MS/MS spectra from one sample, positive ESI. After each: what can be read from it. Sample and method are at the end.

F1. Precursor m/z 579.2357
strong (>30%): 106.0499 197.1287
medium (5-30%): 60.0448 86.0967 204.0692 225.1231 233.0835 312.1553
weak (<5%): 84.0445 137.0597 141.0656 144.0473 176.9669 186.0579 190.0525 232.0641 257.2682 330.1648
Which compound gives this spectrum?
Fragments with one fitting formula: 106.0499 C3H8NO3+, 86.0967 C5H12N+, 60.0448 C2H6NO+. Often a marker: 86.0967 (leucine or isoleucine immonium); isomers are possible. tR 68 s.

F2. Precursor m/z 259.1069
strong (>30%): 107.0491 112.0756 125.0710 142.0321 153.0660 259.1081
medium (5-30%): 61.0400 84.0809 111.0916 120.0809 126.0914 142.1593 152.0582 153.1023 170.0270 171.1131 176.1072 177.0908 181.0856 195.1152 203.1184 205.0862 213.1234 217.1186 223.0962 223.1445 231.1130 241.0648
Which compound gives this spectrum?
Mass differences fit CO to 231.1130. Fragments with one fitting formula: 153.1023 C8H13N2O+, 153.0660 C7H9N2O2+, 126.0914 C7H12NO+, 125.0710 C6H9N2O+, 112.0756 C6H10NO+, 111.0916 C6H11N2+, 107.0491 C7H7O+, 84.0809 C5H10N+. Often a marker: 84.0809 (lysine or pipecolate immonium); isomers are possible. tR 69 s.

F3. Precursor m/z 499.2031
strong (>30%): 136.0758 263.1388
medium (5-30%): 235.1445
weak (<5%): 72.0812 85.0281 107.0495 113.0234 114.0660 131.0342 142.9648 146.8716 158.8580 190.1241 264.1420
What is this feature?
Fragments with one fitting formula: 136.0758 C8H10NO+. Often a marker: 136.0758 (tyrosine immonium); isomers are possible. Formula candidates: C21H31N4O10+ (84% of fragment height). tR 70 s.

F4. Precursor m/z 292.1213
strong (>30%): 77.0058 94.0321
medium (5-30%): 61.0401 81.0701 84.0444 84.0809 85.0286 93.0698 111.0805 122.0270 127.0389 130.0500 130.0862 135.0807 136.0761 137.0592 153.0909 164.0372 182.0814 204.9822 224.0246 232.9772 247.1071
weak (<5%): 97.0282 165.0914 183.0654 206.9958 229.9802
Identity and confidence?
Formula candidates: C12H22NO5S+ (89% of fragment height). The first would be C12H21NO5S as [M+H]+. Assuming C12H22NO5S+: peaks explained: 130.0862 C6H12NO2+, 130.0500 C5H8NO3+, 122.0270 C3H8NO2S+, 94.0321 C2H8NOS+, 84.0444 C4H6NO+, 77.0058 C2H5OS+. tR 72 s.

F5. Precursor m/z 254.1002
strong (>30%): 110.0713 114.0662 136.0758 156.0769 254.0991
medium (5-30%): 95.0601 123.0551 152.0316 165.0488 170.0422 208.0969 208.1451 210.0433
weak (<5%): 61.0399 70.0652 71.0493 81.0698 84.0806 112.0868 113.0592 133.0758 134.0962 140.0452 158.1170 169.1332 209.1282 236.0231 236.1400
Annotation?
Ion formula probably C10H17NNaO5+. This ion alone may not settle the call. tR 77 s.

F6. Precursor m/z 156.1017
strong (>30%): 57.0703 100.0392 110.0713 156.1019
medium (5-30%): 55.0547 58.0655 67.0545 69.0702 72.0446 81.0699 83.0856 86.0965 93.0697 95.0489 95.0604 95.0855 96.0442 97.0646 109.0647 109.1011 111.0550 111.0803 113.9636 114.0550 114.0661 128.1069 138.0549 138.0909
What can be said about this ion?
Mass differences fit C3H6 to 114.0550, CH3NO to 111.0803, C4H8 to 100.0392. Fragment formulas: 114.0550 C5H8NO2+, 100.0392 C4H6NO2+, 95.0855 C7H11+, 86.0965 C5H12N+, 72.0446 C3H6NO+, 57.0703 C4H9+. Ion C8H14NO2+, likely [M+H]+ of C8H13NO2; structure open. tR 90 s.

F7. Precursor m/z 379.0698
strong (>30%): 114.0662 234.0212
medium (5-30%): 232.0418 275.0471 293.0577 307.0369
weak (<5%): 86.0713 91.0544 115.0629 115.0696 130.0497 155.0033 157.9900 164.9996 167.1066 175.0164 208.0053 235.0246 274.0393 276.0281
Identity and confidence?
Fragments with one fitting formula: 114.0662 C4H8N3O+. Formula candidates: C15H15N4O6S+ (96% of fragment height). tR 100 s.

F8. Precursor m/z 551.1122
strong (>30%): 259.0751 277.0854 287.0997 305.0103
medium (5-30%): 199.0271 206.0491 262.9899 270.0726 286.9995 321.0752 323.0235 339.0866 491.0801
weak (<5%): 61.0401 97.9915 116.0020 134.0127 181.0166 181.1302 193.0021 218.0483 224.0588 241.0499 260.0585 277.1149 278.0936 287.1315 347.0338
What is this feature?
Formula candidates: C15H29N4O14P2+ (100% of fragment height). tR 107 s.

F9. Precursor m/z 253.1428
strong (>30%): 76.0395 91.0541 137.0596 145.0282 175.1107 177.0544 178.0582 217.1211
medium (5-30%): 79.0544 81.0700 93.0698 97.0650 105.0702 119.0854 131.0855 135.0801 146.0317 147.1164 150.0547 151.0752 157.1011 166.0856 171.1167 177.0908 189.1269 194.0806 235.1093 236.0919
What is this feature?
Mass differences fit 2 H2O to 217.1211, CH2O2 + H2O to 189.1269. Fragments with one fitting formula: 147.1164 C11H15+, 131.0855 C10H11+, 119.0854 C9H11+, 105.0702 C8H9+, 93.0698 C7H9+, 91.0541 C7H7+, 81.0700 C6H9+, 76.0395 C2H6NO2+. Often a marker: 91.0541 (benzyl or tropylium); isomers are possible. tR 110 s.

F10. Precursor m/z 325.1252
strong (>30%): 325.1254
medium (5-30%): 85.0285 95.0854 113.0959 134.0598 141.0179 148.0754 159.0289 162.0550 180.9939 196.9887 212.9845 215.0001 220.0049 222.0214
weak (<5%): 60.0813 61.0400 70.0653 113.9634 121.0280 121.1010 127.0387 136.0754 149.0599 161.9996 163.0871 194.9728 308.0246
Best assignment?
Fragments with one fitting formula: 121.1010 C9H13+, 113.0959 C7H13O+, 95.0854 C7H11+, 85.0285 C4H5O2+, 70.0653 C4H8N+, 60.0813 C3H10N+. Often a marker: 85.0285 (the acylcarnitine marker); isomers are possible. tR 112 s.

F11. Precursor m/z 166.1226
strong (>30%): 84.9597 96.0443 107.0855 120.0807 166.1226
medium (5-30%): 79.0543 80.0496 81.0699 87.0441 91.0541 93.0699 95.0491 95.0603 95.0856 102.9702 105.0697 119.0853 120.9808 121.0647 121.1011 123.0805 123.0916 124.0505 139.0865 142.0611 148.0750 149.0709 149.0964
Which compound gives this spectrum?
Mass differences fit NH3 to 149.0964, CH3NO to 121.1011, C2H7N to 121.0647, C2H6O to 120.0807. Peaks explained: 121.1011 C9H13+, 120.0807 C8H10N+, 107.0855 C8H11+, 96.0443 C5H6NO+. The ion is C10H16NO+. tR 112 s.

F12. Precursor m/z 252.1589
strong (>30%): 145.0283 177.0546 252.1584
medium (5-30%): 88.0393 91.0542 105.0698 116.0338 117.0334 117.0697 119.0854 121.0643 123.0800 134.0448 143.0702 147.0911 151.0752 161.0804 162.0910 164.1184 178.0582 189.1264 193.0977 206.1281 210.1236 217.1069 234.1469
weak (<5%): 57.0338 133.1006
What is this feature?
Ion formula probably C14H22NO3+. This ion alone may not settle the call. tR 116 s.

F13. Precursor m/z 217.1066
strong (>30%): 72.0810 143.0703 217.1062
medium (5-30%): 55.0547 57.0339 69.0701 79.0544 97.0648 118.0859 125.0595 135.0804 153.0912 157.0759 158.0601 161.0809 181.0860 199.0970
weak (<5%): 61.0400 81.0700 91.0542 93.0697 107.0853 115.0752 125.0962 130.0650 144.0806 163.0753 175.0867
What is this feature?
Fragments: 161.0809 C7H13O4+, 143.0703 C7H11O3+, 97.0648 C6H9O+, 69.0701 C5H9+. Ion formula probably C10H17O5+. tR 116 s.

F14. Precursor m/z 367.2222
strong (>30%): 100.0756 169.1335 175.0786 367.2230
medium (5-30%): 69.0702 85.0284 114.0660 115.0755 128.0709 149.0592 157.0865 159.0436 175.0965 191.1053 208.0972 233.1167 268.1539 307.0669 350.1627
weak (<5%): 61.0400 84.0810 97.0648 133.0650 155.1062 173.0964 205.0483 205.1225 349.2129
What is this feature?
Ion formula probably C19H31N2O5+. tR 125 s.

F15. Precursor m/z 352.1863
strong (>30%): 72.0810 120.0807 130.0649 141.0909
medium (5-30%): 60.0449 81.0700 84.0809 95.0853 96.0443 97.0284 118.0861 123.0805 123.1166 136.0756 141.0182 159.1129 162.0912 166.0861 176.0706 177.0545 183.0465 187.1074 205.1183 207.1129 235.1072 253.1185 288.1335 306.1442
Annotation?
Mass differences fit C2H6O to 306.1442. Ion C17H26N3O5+, likely [M+H]+ of C17H25N3O5; structure open. tR 127 s.
Structure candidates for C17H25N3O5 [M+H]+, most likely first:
- Val-Ser-Phe, CC(C)C(N)C(=O)NC(CO)C(=O)NC(Cc1ccccc1)C(=O)O: 24%
- something else: 76%

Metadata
Source: Homo sapiens
Mass spectrometer: Q Exactive
Sample metadata: material: urine; method: C18 RP-UHPLC, positive mode, Q Exactive
Data set: IIN - Seed Urine Data
